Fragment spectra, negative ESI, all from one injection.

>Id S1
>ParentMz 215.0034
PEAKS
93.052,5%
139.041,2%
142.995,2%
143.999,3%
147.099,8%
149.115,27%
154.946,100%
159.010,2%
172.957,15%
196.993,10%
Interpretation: Tentative formulas, best first: C10H9Cl2O- 0.50; C9H9ClO2P- 0.25. The spectrum may be mixed. Eluted at 234 s. CE 30.

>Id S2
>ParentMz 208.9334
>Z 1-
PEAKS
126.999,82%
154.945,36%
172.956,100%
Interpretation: Ion formula probably C7H4Cl3O-. This scan alone may not settle the call. Eluted at 240 s. CE 30.

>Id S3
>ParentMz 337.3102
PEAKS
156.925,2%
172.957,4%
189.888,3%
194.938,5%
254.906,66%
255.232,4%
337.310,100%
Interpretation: Ion formula probably C22H41O2-. Eluted at 231 s. CE 30.

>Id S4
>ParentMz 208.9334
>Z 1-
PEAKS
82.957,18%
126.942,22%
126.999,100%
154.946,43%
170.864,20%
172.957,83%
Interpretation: Ion formula probably C7H4Cl3O-. This scan alone may not settle the call. Some main peaks are unassigned, so the spectrum may be mixed. Eluted at 237 s. CE 30.

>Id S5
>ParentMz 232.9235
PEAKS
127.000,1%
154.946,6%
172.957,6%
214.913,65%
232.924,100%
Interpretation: Likely inorganic or metal-containing ion. (p = 0.80). Eluted at 235 s. CE 30.

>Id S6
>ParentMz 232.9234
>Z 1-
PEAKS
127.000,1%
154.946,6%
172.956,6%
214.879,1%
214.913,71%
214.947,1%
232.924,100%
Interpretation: Likely inorganic or metal-containing ion. (p = 0.80). Eluted at 232 s. CE 30.

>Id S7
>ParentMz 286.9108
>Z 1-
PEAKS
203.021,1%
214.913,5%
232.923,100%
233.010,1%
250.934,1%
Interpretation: Likely inorganic or metal-containing ion. This scan alone may not settle the call. (p = 0.76). Eluted at 241 s. CE 30.

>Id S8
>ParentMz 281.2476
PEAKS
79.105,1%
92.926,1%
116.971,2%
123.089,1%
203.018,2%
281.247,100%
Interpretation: Ion formula C18H33O2-; adduct and structure open. This scan alone may not settle the call. Eluted at 236 s. CE 30.

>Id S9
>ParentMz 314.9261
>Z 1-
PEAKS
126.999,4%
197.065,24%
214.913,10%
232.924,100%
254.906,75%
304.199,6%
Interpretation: Likely inorganic or metal-containing ion. (p = 0.80). Eluted at 234 s. CE 30.

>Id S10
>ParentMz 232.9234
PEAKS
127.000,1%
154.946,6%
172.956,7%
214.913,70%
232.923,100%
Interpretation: Likely inorganic or metal-containing ion. (p = 0.80). Eluted at 237 s. CE 30.

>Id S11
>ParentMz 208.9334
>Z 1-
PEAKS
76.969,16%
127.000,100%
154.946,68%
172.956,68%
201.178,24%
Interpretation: Ion formula probably C7H4Cl3O-. This scan alone may not settle the call. Some main peaks are unassigned, so the spectrum may be mixed. Eluted at 233 s. CE 30.

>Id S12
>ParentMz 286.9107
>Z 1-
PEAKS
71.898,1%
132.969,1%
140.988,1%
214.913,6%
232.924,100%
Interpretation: Likely inorganic or metal-containing ion. This scan alone may not settle the call. (p = 0.74). Eluted at 234 s. CE 30.

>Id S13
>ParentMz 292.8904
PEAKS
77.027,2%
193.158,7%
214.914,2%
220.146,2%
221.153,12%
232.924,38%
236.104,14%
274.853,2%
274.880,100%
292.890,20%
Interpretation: Likely inorganic or metal-containing ion. (p = 0.80). Eluted at 235 s. CE 30.

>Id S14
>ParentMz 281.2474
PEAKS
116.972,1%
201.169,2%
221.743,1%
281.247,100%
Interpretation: Ion formula C18H33O2-; adduct and structure open. This scan alone may not settle the call. Eluted at 241 s. CE 30.

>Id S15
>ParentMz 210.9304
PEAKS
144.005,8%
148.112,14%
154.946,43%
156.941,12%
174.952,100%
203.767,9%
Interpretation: Likely inorganic or metal-containing ion. (p = 0.80). Eluted at 237 s. CE 30.

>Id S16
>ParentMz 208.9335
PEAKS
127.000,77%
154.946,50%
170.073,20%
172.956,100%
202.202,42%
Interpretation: Ion formula probably C7H4Cl3O-. This scan alone may not settle the call. Eluted at 230 s. CE 30.

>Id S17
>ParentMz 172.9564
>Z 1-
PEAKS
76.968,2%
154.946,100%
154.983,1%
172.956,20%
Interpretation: Ion formula probably C7H3Cl2O-. May be an in-source fragment. (p = 0.83). Eluted at 234 s. CE 30.

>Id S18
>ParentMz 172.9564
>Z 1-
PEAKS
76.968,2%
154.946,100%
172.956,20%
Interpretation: Ion formula probably C7H3Cl2O-. May be an in-source fragment. (p = 0.83). Eluted at 232 s. CE 30.

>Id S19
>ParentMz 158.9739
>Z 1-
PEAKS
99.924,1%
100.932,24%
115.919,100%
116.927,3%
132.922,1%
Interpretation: Likely inorganic or metal-containing ion. (p = 0.80). Eluted at 240 s. CE 30.

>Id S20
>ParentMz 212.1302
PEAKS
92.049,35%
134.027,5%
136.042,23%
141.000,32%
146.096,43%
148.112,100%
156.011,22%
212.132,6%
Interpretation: Tentative formulas, best first: C11H18NO3- 0.74. Top candidate: [M-H]- of C11H19NO3. The spectrum may be mixed. Eluted at 238 s. CE 30.

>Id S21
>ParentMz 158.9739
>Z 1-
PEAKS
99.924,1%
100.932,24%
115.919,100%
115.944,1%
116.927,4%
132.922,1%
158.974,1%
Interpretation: Likely inorganic or metal-containing ion. (p = 0.80). Eluted at 230 s. CE 30.

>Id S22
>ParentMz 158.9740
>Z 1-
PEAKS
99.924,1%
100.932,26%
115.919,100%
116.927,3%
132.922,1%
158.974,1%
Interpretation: Likely inorganic or metal-containing ion. (p = 0.80). Eluted at 235 s. CE 30.

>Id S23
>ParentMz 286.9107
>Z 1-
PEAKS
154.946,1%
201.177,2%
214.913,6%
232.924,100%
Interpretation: Likely inorganic or metal-containing ion. This scan alone may not settle the call. (p = 0.75). Eluted at 236 s. CE 30.

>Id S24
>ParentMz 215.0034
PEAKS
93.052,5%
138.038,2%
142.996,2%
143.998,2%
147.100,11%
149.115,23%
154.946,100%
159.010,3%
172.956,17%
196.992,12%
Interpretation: Tentative formulas, best first: C10H9Cl2O- 0.40; C9H9ClO2P- 0.15. The spectrum may be mixed. Eluted at 238 s. CE 30.

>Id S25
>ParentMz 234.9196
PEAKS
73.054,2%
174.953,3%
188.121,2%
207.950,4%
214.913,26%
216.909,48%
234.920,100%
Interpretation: Likely inorganic or metal-containing ion. This scan alone may not settle the call. (p = 0.77). Eluted at 237 s. CE 30.

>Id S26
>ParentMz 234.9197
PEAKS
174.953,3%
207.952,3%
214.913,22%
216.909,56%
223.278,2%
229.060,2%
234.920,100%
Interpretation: Mass differences fit H2O to 216.909, HF to 214.913. The spectrum may be mixed. Eluted at 239 s. CE 30.

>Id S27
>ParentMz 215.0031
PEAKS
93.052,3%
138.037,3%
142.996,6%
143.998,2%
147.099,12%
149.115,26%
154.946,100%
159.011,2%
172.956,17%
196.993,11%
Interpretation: No confident match or formula. The spectrum may be mixed. Eluted at 241 s. CE 30.

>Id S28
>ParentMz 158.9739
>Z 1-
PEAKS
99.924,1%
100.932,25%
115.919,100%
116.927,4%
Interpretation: Likely inorganic or metal-containing ion. (p = 0.80). Eluted at 237 s. CE 30.

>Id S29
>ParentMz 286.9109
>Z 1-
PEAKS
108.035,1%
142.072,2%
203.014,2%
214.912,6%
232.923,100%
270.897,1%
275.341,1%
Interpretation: Likely inorganic or metal-containing ion. This scan alone may not settle the call. (p = 0.78). Eluted at 239 s. CE 30.

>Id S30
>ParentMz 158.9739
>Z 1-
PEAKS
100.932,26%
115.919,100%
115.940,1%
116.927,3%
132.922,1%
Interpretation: Likely inorganic or metal-containing ion. (p = 0.80). Eluted at 232 s. CE 30.

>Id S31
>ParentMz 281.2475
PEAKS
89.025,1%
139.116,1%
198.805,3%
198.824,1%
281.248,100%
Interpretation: Ion formula probably C18H33O2-. This scan alone may not settle the call. Eluted at 234 s. CE 30.

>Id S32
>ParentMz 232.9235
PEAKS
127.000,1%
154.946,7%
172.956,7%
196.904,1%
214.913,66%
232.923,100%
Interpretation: Likely inorganic or metal-containing ion. (p = 0.80). Eluted at 240 s. CE 30.

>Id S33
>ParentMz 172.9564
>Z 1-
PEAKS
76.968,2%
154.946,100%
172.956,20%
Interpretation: Ion formula probably C7H3Cl2O-. May be an in-source fragment. (p = 0.83). Eluted at 239 s. CE 30.

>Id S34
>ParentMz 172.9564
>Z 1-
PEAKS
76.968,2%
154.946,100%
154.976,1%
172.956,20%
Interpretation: Ion formula probably C7H3Cl2O-. May be an in-source fragment. (p = 0.83). Eluted at 236 s. CE 30.

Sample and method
Organism or sample type: Homo sapiens
Instrument: Thermo Q Exactive Plus Orbitrap
Study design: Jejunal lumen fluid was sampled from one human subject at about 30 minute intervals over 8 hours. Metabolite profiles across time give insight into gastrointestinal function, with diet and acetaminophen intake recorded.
Material: jejunum lumen supernatant
Method: CSH, negative mode
Time: time point 19
This injection: factor: Time point 19
Study: Metabolomics Analysis of Time-Series Gastrointestinal Lumen Samples
